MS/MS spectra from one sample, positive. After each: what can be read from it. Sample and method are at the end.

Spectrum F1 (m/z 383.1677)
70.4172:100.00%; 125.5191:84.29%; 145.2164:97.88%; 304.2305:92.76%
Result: Composition C17H28NaO8+; not identified further. This ion alone may not settle the call. Some main peaks are unassigned, so the spectrum may be mixed. The spectrum may be mixed. It comes off at 27.2 min. CE 30.

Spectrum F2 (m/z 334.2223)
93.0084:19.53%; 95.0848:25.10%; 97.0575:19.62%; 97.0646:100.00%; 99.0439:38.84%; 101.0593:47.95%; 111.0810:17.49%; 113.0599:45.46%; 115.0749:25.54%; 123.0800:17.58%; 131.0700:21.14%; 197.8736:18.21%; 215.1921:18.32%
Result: Ion formula probably C16H32NO6+. The spectrum may be mixed. It comes off at 27.2 min. CE 30.
Candidates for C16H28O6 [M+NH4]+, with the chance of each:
CCCCOC1C(C2COC(C)(C)O2)OC2OC(C)(C)OC21, p=30%
something else, p=70%
Peak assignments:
95.0848 = C7H11+
97.0646 = C6H9O+
99.0439 = C5H7O2+
101.0593 = C5H9O2+
111.0810 = C7H11O+
113.0599 = C6H9O2+
115.0749 = C6H11O2+
123.0800 = C8H11O+
131.0700 = C6H11O3+

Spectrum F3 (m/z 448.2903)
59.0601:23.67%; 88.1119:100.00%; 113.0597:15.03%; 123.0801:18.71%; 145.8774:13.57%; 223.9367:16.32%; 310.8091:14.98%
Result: Ion formula probably C22H42NO8+. This ion alone may not settle the call. It comes off at 27.2 min. CE 30.
Peak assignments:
88.1119 = C5H14N+
113.0597 = C6H9O2+
123.0801 = C8H11O+

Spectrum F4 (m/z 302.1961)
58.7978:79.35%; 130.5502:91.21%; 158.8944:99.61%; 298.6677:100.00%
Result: Ion formula probably C15H28NO5+. A better scan would help confirm this. Some main peaks are unassigned, so the spectrum may be mixed. It comes off at 27.2 min. CE 30.

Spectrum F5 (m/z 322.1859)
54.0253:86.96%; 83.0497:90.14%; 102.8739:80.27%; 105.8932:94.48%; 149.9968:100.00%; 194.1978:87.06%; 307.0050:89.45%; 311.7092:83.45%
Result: Ion formula probably C14H28NO7+. A better scan would help confirm this. Some main peaks are unassigned, so the spectrum may be mixed. It comes off at 27.2 min. CE 30.

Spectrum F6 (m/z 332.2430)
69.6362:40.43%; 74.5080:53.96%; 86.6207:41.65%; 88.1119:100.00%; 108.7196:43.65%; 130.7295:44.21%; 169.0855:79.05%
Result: Ion formula probably C17H34NO5+. A better scan would help confirm this. Some main peaks are unassigned, so the spectrum may be mixed. The spectrum may be mixed. It comes off at 27.2 min. CE 30.

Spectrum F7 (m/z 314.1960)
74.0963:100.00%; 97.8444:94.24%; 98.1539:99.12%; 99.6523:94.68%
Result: Ion formula probably C16H28NO5+. A better scan would help confirm this. Some main peaks are unassigned, so the spectrum may be mixed. It comes off at 27.2 min. CE 30.

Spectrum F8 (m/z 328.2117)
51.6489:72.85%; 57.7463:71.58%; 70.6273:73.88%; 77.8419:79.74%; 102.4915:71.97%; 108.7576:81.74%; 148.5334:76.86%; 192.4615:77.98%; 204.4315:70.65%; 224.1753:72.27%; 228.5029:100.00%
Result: Ion formula probably C17H30NO5+. A better scan would help confirm this. Some main peaks are unassigned, so the spectrum may be mixed. It comes off at 27.2 min. CE 30.

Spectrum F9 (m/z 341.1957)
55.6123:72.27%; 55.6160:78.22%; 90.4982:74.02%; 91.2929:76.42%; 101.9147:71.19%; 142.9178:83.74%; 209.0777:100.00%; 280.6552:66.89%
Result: Ion formula probably C18H29O6+. This ion alone may not settle the call. Some main peaks are unassigned, so the spectrum may be mixed. The spectrum may be mixed. It comes off at 27.2 min. CE 30.

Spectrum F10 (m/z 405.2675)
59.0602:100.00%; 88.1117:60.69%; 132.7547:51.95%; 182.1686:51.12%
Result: Ion formula probably C20H38NO7+. The selected precursor is its M+1 isotope peak. The spectrum may be mixed. It comes off at 27.2 min. CE 30.

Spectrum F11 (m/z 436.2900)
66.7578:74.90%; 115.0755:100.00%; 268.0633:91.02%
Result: Ion formula probably C21H42NO8+. This ion alone may not settle the call. Some main peaks are unassigned, so the spectrum may be mixed. The spectrum may be mixed. It comes off at 27.2 min. CE 30.

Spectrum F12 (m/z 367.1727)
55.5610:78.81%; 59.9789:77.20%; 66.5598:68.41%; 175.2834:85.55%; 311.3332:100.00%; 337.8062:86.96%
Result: Composition C17H28NaO7+; not identified further. This ion alone may not settle the call. Some main peaks are unassigned, so the spectrum may be mixed. It comes off at 27.2 min. CE 30.

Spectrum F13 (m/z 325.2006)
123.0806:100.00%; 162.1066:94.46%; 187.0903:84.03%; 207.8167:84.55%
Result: Ion formula probably C18H29O5+. This ion alone may not settle the call. Some main peaks are unassigned, so the spectrum may be mixed. It comes off at 27.2 min. CE 30.

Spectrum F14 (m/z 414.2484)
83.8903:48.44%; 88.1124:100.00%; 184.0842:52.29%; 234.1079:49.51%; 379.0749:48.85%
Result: Ion formula probably C21H36NO7+. This ion alone may not settle the call. Some main peaks are unassigned, so the spectrum may be mixed. The spectrum may be mixed. It comes off at 27.2 min. CE 30.

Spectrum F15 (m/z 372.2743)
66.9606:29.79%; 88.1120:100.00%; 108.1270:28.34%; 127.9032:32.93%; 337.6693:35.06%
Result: Ion formula probably C20H38NO5+. Some main peaks are unassigned, so the spectrum may be mixed. The spectrum may be mixed. It comes off at 27.2 min. CE 30.

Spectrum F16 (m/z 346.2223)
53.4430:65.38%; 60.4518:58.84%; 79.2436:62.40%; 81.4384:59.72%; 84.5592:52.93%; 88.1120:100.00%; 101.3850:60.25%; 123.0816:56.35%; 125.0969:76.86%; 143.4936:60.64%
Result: Ion formula probably C17H32NO6+. A better scan would help confirm this. Some main peaks are unassigned, so the spectrum may be mixed. It comes off at 27.2 min. CE 30.

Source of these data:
Source: Caenorhabditis elegans
Acquired on: Thermo Orbitrap ID-X Tribrid
Genotype: wild type
Material: whole worms (day 1 adults)
Time: day 1 adult
Method: positive mode lipidomics, C18
Medium: NGM plates with OP50, 51 mM NaCl
Sample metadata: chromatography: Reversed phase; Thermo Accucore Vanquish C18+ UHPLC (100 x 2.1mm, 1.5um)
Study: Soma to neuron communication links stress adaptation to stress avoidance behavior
